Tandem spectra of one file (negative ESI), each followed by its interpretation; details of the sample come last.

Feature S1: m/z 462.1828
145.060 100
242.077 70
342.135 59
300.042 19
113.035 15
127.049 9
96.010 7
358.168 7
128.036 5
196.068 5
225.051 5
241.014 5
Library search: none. No formula scored well. Fragments with one fitting formula: 113.035 C4H5N2O2-, 96.010 C4H2NO2-. Retention 7.0 min.

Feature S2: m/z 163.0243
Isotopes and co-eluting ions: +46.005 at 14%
55.020 100 C3H3O-
59.015 67 C2H3O2-
43.019 33 C2H3O-
99.007 33
C5H7O6-; most likely C5H8O6 as [M-H]-. No structure assigned. Retention 7.1 min.
Candidates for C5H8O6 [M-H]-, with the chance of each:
3,4,5-trihydroxy-3-(hydroxymethyl)oxolan-2-one, O=C1OC(O)C(O)C1(O)CO (0.12)
3,4,5-trihydroxyoxolane-2-carboxylic acid, O=C(O)C1OC(O)C(O)C1O (0.08)
O=C(O)C1(O)COC(O)C1O (in silico) (0.07)
3,3,4-trihydroxy-5-(hydroxymethyl)oxolan-2-one, O=C1OC(CO)C(O)C1(O)O (0.05)
epoxy pentulose, O=C(O)C(=O)C(O)C(O)CO (0.05)
other (0.63)

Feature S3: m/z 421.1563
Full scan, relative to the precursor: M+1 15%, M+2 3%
104.035 100 C3H6NO3-
301.114 31
201.049 28
74.026 20 C2H4NO2-
196.070 14
171.039 11
113.038 10
421.157 5 precursor
139.055 4 C11H7-
C15H25N4O10-; most likely C15H26N4O10 as [M-H]-. No structure assigned. Retention 7.0 min.

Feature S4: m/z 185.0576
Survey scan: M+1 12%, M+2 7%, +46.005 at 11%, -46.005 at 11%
42.000 100 CNO-
78.959 100
Ion formula C7H9N2O4-; adduct and structure open. Likely class: Carboxylic acids and derivatives. This scan alone may not settle the call. Retention 7.0 min.

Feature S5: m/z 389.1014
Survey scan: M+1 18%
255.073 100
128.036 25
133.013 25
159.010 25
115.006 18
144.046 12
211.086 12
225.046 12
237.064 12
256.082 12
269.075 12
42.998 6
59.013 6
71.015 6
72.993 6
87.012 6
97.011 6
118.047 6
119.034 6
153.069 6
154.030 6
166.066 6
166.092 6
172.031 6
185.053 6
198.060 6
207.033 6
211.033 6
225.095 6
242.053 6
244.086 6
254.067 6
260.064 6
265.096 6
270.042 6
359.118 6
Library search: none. No formula scored well. Fragments with one fitting formula: 72.993 C2HO3-, 71.015 C3H3O2-, 59.013 C2H3O2-. Retention 7.0 min.

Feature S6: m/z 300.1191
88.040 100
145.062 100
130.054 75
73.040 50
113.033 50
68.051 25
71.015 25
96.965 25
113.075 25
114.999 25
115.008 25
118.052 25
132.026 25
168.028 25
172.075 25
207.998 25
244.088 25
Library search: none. No formula scored well. Fragments with one fitting formula: 88.040 C3H6NO2-, 73.040 C2H5N2O-, 71.015 C3H3O2-, 68.051 C4H6N-. Retention 7.0 min.

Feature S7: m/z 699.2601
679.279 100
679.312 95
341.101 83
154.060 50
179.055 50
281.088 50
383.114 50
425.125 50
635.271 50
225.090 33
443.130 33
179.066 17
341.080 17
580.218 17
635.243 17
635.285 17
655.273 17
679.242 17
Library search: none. No formula scored well. The spectrum may be mixed. Retention 7.0 min.

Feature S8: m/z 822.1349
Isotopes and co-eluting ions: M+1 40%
822.131 100 precursor
408.011 12
421.157 8
475.063 8
146.040 4 C4H8N3OS-
247.090 4
475.076 4
600.277 4
601.286 4
707.282 4
778.300 4
804.105 4
[M-H]- of C24H40N7O17P3S; best candidate, uncertain: Propionyl-CoA, CCC(=O)SCCNC(=O)CCNC(=O)C(O)C(C)(C)COP(=O)(O)OP(=O)(O)OCC1OC(n2cnc3c(N)ncnc32)C(O)C1OP(=O)(O)O. Likely class: Fatty Acyls. Retention 7.0 min.
Candidates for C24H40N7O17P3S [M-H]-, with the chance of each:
Propionyl-CoA, CCC(=O)SCCNC(=O)CCNC(=O)C(O)C(C)(C)COP(=O)(O)OP(=O)(O)OCC1OC(n2cnc3c(N)ncnc32)C(O)C1OP(=O)(O)O (0.61)
CC(=O)CSCCNC(=O)CCNC(=O)C(O)C(C)(C)COP(=O)(O)OP(=O)(O)OCC1OC(n2cnc3c(N)ncnc32)C(O)C1OP(=O)(O)O (0.15)
CSC(=O)CCCNC(=O)CCNC(=O)C(O)C(C)(C)COP(=O)(O)OP(=O)(O)OCC1OC(n2cnc3c(N)ncnc32)C(O)C1OP(=O)(O)O (0.04)
CC(O)=CSCCNC(=O)CCNC(=O)C(O)C(C)(C)COP(=O)(O)OP(=O)(O)OCC1OC(n2cnc3c(N)ncnc32)C(O)C1OP(=O)(O)O (0.03)
other (0.17)

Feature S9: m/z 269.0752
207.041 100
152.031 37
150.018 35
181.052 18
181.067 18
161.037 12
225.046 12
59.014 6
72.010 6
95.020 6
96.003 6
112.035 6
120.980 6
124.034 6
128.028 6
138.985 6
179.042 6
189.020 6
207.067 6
Ion formula C9H14N2NaO6-; adduct and structure open. Another ion of the same compound would help confirm this. Retention 7.0 min.

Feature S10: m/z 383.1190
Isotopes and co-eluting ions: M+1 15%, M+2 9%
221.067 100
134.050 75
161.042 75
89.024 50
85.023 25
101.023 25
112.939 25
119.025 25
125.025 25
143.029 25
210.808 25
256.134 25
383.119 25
Tentative composition C14H23O12-. Retention 7.0 min.

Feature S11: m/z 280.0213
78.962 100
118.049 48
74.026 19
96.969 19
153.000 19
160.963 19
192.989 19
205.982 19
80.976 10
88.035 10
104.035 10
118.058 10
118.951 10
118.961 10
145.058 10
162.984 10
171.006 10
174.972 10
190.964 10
Tentative composition C6H12NNaO8P-. Another ion of the same compound would help confirm this. Retention 7.0 min.

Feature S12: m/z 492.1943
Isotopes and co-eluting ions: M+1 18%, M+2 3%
492.190 100 precursor
328.124 84
372.153 59
228.062 58 C8H10N3O5-
211.034 39
448.170 33 C16H26N5O10- (loss of C2H4O)
272.085 20 C5H14N5O8-
271.105 8
245.088 8
253.093 8
358.128 7 C14H20N3O8-
131.046 7 C4H7N2O3-
255.067 7
402.162 6 C15H24N5O8- (loss of C3H6O3)
311.101 6
113.035 5 C4H5N2O2-
175.076 5 C11H11O2-
171.035 5
373.146 5 C12H25N2O11-
475.167 4 C18H27N4O11- (loss of NH3)
167.047 4 C7H7N2O3-
196.072 4 C8H10N3O3-
210.092 4 C14H12NO-
391.145 4 C14H23N4O9-
Tentative composition C18H30N5O11-. Retention 7.0 min.
Candidates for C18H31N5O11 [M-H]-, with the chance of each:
CC(=O)NC1C(NC(=O)CC(N)C(=O)NC(C(=O)NCC(=O)O)C(C)O)OC(CO)C(O)C1O (in silico) (0.09)
CC(=O)NC1C(NC(=O)CC(NC(=O)C(N)C(C)O)C(=O)NCC(=O)O)OC(CO)C(O)C1O (in silico) (0.03)
other (0.88)

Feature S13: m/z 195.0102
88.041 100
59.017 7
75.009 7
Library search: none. No formula scored well. Fragments with one fitting formula: 88.041 C3H6NO2-, 75.009 C2H3O3-. Retention 7.0 min.

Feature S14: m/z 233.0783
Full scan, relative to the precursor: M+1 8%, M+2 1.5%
88.041 100 C3H6NO2-
73.041 66 C2H5N2O-
145.062 24 C5H9N2O3- (loss of C3H4O3)
74.026 14 C2H4NO2-
115.000 10
71.015 9 C3H3O2-
101.071 5 C4H9N2O-
118.055 5
[M-H]- of C8H14N2O6; a weak lead is Thr-Asp, CC(O)C(N)C(=O)NC(CC(=O)O)C(=O)O or something close to it. Likely class: Carboxylic acids and derivatives. Retention 7.1 min.
Candidates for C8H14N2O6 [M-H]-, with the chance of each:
Thr-Asp, CC(O)C(N)C(=O)NC(CC(=O)O)C(=O)O (0.52)
other (0.48)

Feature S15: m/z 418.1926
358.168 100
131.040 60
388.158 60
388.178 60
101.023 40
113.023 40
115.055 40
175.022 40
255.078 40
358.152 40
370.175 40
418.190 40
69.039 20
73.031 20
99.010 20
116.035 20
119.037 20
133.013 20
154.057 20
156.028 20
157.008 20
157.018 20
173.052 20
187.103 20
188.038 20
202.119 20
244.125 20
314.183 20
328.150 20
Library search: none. No formula scored well. Fragments with one fitting formula: 116.035 C4H6NO3-, 99.010 C4H3O3-, 73.031 C3H5O2-. Retention 7.0 min.

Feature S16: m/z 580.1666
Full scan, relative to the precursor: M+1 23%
281.088 100 C10H17O9-
179.055 95 C6H11O6-
341.109 95 C12H21O11-
383.119 69 C14H23O12-
580.164 58 precursor
221.065 47 C8H13O7-
425.122 47 C17H26ClO10-
119.037 23
280.022 23 C9H11ClNO7-
443.147 23
572.076 23
572.241 23
171.004 12
197.086 12
202.069 12
251.079 12 C9H15O8-
261.121 12
269.075 12
272.054 12
323.089 12 C13H20ClO7-
342.103 12 C11H20NO11-
342.129 12
443.118 12
443.165 12
448.003 12
563.028 12
572.103 12
C20H35ClNO16-; most likely C20H35NO16 as [M+Cl]-. No structure assigned. This scan alone may not settle the call. Retention 7.0 min.
Candidates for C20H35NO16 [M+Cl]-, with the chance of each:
alpha-Man-(1->3)-Man-(1->4)-GlcNAc, CC(=O)NC1C(O)OC(CO)C(OC2OC(CO)C(O)C(OC3OC(CO)C(O)C(O)C3O)C2O)C1O (0.09)
CC(=O)NC1C(O)OC(CO)C(OC2OC(C(O)CO)C(O)C2OC2OC(CO)C(O)C(O)C2O)C1O (0.04)
CC(=O)NC1C(O)OC(CO)C(OC2OC(CO)C(O)C(O)C2OC2OC(CO)C(O)C(O)C2O)C1O (0.03)
other (0.84)

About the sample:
Sample origin: Homo sapiens
Acquired on: ABI Sciex 6600 TripleTOF
Strain: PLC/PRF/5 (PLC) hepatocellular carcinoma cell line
Material: Cultured cells
Genotype: wild type
Run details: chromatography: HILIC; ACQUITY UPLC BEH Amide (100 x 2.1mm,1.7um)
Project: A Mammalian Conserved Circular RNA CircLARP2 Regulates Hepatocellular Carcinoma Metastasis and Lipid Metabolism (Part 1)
